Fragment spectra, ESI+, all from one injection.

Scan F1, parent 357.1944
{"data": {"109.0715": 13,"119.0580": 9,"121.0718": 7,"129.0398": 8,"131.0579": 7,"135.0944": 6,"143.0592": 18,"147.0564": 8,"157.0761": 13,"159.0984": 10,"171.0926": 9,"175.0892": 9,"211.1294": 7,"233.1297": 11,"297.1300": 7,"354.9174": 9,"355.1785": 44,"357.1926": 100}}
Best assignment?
By mass alone: 157.0761 C10H9N2+. No formula scored well. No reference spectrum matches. RT = 1.8 min

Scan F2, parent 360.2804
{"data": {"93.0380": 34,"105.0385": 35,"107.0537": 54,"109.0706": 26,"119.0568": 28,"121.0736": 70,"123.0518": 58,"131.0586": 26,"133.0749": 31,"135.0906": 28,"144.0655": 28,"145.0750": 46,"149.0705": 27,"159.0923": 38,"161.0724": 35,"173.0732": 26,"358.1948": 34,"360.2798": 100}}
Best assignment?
By mass alone: 144.0655 C6H10NO3+. No formula scored well. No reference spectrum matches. RT = 2.3 min

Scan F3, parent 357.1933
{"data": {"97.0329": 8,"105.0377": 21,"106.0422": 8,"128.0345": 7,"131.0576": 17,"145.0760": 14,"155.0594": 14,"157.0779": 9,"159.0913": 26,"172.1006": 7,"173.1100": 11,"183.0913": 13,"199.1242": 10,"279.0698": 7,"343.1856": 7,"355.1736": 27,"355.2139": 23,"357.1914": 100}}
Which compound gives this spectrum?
By mass alone: 145.0760 C9H9N2+, 128.0345 C5H6NO3+. No formula scored well. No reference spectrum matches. RT = 1.5 min

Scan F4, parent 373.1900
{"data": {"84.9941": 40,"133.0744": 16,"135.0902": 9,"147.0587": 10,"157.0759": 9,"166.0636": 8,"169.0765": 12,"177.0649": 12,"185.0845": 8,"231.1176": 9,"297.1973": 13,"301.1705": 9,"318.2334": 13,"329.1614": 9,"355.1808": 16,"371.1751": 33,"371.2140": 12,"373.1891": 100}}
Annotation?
Ion formula probably C24H25N2O2+. This scan alone may not settle the call. RT = 2.1 min

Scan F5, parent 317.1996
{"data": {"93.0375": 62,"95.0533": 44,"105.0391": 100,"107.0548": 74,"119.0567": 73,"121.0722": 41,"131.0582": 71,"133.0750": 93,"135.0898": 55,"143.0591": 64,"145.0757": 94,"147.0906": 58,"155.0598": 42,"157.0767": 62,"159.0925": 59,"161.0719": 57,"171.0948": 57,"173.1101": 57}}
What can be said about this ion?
By mass alone: 145.0757 C9H9N2+. No formula scored well. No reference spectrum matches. RT = 1.6 min

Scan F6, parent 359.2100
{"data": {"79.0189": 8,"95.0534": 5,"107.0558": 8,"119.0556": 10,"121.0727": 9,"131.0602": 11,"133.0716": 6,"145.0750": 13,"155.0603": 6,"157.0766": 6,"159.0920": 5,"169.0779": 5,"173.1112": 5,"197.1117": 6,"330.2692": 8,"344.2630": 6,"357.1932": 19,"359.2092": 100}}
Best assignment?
By mass alone: 157.0766 C10H9N2+, 131.0602 C8H7N2+. No formula scored well. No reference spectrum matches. RT = 1.4 min

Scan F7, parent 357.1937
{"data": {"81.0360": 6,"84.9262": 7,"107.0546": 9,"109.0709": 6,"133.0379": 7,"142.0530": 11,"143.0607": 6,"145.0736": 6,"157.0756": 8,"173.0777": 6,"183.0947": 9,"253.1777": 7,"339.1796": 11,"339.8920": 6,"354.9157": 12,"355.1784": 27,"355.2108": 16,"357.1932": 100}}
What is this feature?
By mass alone: 157.0756 C10H9N2+, 143.0607 C9H7N2+. No formula scored well. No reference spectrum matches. RT = 1.7 min

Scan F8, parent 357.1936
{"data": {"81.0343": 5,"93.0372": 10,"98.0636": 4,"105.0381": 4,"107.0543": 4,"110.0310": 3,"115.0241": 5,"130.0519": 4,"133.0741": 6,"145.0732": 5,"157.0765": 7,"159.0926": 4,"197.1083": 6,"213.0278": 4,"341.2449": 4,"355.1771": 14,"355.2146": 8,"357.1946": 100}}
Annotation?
By mass alone: 157.0765 C10H9N2+. No formula scored well. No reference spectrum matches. RT = 2.2 min

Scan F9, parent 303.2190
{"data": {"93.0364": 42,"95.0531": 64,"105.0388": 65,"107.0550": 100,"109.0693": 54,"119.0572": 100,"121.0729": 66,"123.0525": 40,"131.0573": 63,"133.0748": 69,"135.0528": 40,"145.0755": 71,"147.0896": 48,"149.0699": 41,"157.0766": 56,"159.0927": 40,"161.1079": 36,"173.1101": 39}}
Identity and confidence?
By mass alone: 161.1079 C10H13N2+, 157.0766 C10H9N2+, 145.0755 C9H9N2+. No formula scored well. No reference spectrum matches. RT = 1.9 min

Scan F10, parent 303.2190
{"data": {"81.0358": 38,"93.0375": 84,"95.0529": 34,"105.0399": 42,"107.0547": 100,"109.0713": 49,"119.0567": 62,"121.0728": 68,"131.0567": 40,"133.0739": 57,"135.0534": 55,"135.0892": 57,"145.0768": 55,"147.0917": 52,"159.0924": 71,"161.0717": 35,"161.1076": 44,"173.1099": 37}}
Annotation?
By mass alone: 161.1076 C10H13N2+. No formula scored well. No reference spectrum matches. RT = 1.9 min

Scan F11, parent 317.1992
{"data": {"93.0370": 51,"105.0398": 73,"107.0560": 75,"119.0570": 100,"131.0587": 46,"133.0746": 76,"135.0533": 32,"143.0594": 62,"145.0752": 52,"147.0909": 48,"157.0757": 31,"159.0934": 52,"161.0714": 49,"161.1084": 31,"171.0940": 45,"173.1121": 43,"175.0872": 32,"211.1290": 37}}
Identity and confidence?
By mass alone: 157.0757 C10H9N2+. No formula scored well. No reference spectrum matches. RT = 2.3 min

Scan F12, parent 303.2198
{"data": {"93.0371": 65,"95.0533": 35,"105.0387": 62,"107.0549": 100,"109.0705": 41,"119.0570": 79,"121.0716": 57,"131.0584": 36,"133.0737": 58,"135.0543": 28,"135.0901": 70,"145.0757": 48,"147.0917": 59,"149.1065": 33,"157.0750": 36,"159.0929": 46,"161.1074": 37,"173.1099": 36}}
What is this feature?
By mass alone: 161.1074 C10H13N2+. No formula scored well. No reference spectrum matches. RT = 1.4 min

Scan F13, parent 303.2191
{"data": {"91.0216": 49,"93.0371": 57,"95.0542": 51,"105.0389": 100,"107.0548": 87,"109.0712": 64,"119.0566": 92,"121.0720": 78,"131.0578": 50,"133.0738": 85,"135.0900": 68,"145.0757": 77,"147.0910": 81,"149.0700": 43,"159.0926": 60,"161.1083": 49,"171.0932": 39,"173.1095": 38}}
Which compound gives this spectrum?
By mass alone: 145.0757 C9H9N2+. No formula scored well. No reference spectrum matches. RT = 1.3 min

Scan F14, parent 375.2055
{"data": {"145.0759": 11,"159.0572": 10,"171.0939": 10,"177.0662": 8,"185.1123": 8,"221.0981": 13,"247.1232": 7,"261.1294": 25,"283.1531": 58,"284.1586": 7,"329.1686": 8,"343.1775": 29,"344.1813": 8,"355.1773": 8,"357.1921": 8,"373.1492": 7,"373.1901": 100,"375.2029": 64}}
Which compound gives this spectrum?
Mass differences fit CH4O to 343.1775. By mass alone: 145.0759 C9H9N2+. No formula scored well. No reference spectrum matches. RT = 1.7 min

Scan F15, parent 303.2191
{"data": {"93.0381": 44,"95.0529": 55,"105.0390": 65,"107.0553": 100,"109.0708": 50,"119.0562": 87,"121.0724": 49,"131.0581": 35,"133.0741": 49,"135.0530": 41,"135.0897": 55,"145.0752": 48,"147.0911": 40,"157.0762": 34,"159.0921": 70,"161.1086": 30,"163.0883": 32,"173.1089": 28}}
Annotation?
By mass alone: 157.0762 C10H9N2+. No formula scored well. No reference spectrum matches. RT = 1.3 min

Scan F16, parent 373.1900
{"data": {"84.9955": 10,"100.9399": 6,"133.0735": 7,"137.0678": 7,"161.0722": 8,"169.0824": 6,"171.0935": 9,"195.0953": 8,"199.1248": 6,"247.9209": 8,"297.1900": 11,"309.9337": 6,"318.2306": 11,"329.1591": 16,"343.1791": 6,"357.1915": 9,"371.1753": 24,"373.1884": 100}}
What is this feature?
Mass differences fit CH2O to 343.1791. No formula scored well. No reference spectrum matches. RT = 2.1 min

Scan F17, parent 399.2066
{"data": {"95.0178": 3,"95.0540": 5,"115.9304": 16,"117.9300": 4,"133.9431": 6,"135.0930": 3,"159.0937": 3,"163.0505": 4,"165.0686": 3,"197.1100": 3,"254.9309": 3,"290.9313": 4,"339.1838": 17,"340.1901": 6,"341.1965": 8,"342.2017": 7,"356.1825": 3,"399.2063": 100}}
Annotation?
Mass differences fit C2H4O2 to 339.1838. No formula scored well. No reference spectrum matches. RT = 1.5 min

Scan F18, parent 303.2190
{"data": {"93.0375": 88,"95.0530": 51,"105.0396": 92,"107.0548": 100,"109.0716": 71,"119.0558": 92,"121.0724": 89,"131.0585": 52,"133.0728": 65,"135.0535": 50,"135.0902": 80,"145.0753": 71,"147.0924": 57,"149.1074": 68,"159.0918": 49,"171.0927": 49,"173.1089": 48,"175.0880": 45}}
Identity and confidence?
By mass alone: 149.1074 C9H13N2+. No formula scored well. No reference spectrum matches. RT = 1.3 min

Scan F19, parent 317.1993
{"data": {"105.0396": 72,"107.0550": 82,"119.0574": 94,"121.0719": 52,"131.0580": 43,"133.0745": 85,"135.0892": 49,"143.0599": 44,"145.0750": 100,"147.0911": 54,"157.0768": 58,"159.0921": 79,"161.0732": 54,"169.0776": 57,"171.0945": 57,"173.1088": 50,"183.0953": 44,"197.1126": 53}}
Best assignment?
By mass alone: 143.0599 C9H7N2+. No formula scored well. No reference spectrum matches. RT = 1.6 min

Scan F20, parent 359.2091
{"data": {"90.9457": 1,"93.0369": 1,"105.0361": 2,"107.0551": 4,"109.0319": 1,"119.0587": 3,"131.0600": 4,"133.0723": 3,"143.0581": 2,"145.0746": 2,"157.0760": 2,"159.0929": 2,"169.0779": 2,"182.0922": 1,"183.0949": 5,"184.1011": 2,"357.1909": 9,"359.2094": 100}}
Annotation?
By mass alone: 157.0760 C10H9N2+, 131.0600 C8H7N2+. No formula scored well. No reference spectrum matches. RT = 1.4 min

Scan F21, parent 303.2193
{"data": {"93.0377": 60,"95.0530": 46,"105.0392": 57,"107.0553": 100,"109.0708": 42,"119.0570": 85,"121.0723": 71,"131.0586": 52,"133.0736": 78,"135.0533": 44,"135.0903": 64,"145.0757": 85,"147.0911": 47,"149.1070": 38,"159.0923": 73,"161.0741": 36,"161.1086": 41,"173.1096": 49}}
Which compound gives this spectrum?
By mass alone: 149.1070 C9H13N2+, 145.0757 C9H9N2+. No formula scored well. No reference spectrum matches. RT = 1.9 min

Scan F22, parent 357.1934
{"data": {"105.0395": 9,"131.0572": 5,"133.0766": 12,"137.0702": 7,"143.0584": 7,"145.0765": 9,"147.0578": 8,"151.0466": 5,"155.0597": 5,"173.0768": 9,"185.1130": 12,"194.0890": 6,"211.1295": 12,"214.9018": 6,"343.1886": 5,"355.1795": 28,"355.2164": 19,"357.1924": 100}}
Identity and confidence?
By mass alone: 145.0765 C9H9N2+, 133.0766 C8H9N2+. No formula scored well. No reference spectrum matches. RT = 1.8 min

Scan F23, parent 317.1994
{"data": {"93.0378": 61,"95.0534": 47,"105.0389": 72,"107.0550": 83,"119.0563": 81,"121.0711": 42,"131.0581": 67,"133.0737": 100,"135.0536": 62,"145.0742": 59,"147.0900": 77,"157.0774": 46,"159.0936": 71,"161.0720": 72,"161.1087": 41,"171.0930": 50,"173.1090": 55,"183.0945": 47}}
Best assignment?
No formula scored well. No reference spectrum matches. RT = 1.7 min

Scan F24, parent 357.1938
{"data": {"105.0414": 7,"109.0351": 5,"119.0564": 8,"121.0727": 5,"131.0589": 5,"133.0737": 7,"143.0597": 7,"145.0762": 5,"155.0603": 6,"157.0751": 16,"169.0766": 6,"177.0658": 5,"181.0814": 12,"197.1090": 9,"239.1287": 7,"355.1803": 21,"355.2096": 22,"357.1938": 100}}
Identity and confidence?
By mass alone: 169.0766 C11H9N2+, 145.0762 C9H9N2+. No formula scored well. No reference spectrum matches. RT = 1.8 min

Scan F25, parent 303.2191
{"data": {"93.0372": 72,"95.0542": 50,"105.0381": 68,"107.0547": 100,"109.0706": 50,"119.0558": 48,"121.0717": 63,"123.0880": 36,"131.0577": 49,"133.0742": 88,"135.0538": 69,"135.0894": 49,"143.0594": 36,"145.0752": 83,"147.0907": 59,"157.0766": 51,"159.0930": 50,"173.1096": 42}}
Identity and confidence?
By mass alone: 157.0766 C10H9N2+. No formula scored well. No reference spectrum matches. RT = 2.0 min

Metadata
Organism: Sarcophyton glaucum
Mass spectrometer: maXis
Strain: S. glaucum clade F
Latitude and longitude as deposited: 7.27 N, 134.53 E
Material: soft coral crude extract
Setting: Short Drop-Off
Method: C18 reverse phase, ESI positive, maXis
Extract: dichloromethane-methanol (1:1)
Project: Sarcophyton coral samples from Palau
Repository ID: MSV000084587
